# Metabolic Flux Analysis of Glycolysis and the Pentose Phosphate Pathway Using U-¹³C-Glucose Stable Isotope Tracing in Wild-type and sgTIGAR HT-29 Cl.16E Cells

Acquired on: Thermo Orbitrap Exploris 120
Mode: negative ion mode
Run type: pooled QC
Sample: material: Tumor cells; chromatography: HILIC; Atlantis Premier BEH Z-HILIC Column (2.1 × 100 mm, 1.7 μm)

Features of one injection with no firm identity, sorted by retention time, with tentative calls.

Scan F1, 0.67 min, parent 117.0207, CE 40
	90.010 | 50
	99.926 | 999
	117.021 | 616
Likely inorganic or metal-containing ion. Estimated probability 0.80. The spectrum may be mixed.

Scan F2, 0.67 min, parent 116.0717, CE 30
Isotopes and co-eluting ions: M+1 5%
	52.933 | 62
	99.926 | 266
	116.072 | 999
The ion is C5H10NO2-. This scan alone may not settle the call.

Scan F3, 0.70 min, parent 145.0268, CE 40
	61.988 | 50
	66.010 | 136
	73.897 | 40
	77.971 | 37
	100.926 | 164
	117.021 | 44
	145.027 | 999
Ion formula probably C5HN6-. The call may need more than this one scan. The spectrum may be mixed.

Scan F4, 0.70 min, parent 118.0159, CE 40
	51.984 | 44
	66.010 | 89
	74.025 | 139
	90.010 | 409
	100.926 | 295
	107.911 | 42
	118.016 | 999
Precursor loses CO2 to 74.025. By mass alone: 74.025 C2H4NO2-. Commonly read as 74.025 (glycinate), though other structures fit. The spectrum may be mixed.

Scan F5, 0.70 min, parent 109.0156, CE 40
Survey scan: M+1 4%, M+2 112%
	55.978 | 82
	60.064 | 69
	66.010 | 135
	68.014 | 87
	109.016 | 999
Ion formula probably C3HN4O-.

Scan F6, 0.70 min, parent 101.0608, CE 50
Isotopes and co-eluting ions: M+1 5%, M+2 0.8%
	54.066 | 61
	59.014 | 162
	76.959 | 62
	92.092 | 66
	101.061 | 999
C5H9O2-; most likely C5H10O2 as [M-H]-. No structure assigned.

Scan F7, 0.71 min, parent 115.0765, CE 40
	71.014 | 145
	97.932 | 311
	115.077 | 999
Ion formula probably C6H11O2-. This scan alone may not settle the call. The spectrum may be mixed.

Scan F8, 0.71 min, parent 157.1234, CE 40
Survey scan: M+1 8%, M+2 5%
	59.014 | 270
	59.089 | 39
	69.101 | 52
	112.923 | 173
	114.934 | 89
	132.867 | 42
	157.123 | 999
The ion is C9H17O2-. This scan alone may not settle the call.

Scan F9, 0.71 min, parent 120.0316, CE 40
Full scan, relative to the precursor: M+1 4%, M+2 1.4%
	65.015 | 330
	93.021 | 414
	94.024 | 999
C4H2N5-; most likely C4H3N5 as [M-H]-. No structure assigned.

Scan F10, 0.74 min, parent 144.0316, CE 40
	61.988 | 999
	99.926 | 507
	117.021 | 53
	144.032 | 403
Ion formula probably C6H2N5-. Much of the strong signal is not assigned to this ion. The spectrum may be mixed.

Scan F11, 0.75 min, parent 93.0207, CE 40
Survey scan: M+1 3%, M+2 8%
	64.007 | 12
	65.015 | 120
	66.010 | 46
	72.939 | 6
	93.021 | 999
C3HN4-; most likely C3H2N4 as [M-H]-. No structure assigned.

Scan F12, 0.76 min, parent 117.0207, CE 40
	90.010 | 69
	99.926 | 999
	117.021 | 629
Likely inorganic or metal-containing ion. This scan alone may not settle the call. Estimated probability 0.78. The spectrum may be mixed.

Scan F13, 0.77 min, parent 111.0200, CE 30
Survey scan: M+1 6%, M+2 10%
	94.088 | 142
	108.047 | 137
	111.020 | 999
The ion is C4H3N2O2-. Another ion of the same compound would help confirm this.

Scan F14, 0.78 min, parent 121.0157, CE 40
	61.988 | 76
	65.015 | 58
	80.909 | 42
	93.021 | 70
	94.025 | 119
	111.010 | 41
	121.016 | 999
Ion formula probably C4HN4O-. This scan alone may not settle the call. The spectrum may be mixed.

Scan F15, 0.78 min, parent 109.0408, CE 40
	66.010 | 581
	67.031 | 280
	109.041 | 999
The ion is C5H5N2O-. This scan alone may not settle the call. The spectrum may be mixed.

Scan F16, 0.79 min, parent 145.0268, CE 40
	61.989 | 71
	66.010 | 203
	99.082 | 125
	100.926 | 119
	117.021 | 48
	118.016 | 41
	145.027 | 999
The ion is C5HN6-. The spectrum may be mixed.

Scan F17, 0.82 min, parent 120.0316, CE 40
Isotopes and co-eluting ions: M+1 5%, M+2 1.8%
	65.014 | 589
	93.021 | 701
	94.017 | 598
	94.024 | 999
C4H2N5-; most likely C4H3N5 as [M-H]-. No structure assigned. Much of the strong signal is not assigned to this ion.

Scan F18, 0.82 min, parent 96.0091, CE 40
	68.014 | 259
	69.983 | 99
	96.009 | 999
The ion is C4H2NO2-. This scan alone may not settle the call. Estimated probability 0.98. The spectrum may be mixed.
Annotated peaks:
  96.009 precursor
  68.014 C3H2NO- (loss of CO)

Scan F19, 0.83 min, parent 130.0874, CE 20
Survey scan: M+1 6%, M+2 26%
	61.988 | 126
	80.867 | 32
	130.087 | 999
The ion is C6H12NO2-. This scan alone may not settle the call.

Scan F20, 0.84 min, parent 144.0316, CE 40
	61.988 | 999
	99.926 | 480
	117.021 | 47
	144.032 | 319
Ion formula probably C6H2N5-. Much of the strong signal is not assigned to this ion. The spectrum may be mixed.

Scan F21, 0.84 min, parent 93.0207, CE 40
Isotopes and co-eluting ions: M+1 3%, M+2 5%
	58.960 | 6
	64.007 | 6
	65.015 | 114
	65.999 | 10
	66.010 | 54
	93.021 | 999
C3HN4-; most likely C3H2N4 as [M-H]-. No structure assigned.

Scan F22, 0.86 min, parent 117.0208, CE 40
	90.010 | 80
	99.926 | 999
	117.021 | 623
Likely inorganic or metal-containing ion. This scan alone may not settle the call. Estimated probability 0.78. The spectrum may be mixed.

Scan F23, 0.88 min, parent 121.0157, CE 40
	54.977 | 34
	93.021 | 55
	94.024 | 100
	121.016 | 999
Ion formula probably C4HN4O-. This scan alone may not settle the call. The spectrum may be mixed.

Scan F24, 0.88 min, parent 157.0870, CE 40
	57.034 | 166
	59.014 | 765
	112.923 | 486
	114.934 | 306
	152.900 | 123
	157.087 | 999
C8H13O3-; most likely C8H14O3 as [M-H]-. No structure assigned. Estimated probability 0.74. The spectrum may be mixed.
Annotated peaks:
  157.087 precursor
  59.014 C2H3O2- (loss of C6H10O)
  57.034 C3H5O-

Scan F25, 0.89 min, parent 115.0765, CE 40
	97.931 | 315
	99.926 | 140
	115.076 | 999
Ion formula probably C6H11O2-. The spectrum may be mixed.

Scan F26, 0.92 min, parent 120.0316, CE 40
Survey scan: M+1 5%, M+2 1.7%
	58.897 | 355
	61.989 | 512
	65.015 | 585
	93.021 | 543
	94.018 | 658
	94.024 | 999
Ion formula probably C4H2N5-. Much of the strong signal is not assigned to this ion.

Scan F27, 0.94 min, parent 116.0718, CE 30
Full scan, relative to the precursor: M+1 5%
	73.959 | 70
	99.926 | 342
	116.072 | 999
Ion formula probably C5H10NO2-. This scan alone may not settle the call.

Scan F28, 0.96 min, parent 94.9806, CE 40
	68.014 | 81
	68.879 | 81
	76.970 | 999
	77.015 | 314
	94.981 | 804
Likely inorganic or metal-containing ion. Estimated probability 0.65. The spectrum may be mixed.

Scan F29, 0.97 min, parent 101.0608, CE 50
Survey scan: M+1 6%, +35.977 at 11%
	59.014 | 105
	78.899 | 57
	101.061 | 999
C5H9O2-; most likely C5H10O2 as [M-H]-. No structure assigned. This scan alone may not settle the call. Estimated probability 0.74.
Annotated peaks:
  101.061 precursor
  59.014 C2H3O2- (loss of C3H6)

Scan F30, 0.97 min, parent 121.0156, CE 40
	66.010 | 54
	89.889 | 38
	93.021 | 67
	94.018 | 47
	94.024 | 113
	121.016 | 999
Ion formula probably C4HN4O-. The spectrum may be mixed.

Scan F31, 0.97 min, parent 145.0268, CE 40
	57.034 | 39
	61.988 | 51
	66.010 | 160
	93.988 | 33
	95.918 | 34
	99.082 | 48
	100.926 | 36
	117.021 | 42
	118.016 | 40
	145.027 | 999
Ion formula probably C5HN6-. The call may need more than this one scan. The spectrum may be mixed.

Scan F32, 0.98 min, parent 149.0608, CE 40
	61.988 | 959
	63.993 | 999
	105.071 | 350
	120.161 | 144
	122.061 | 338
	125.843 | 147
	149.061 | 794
The ion is C9H9O2-. Much of the strong signal is not assigned to this ion. The spectrum may be mixed.

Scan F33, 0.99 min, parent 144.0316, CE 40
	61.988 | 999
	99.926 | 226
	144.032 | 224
Ion formula probably C6H2N5-. Much of the strong signal is not assigned to this ion. The spectrum may be mixed.

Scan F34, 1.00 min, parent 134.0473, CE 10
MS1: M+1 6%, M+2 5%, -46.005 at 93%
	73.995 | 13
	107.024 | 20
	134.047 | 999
The ion is C5H4N5-. This scan alone may not settle the call. Estimated probability 0.97.
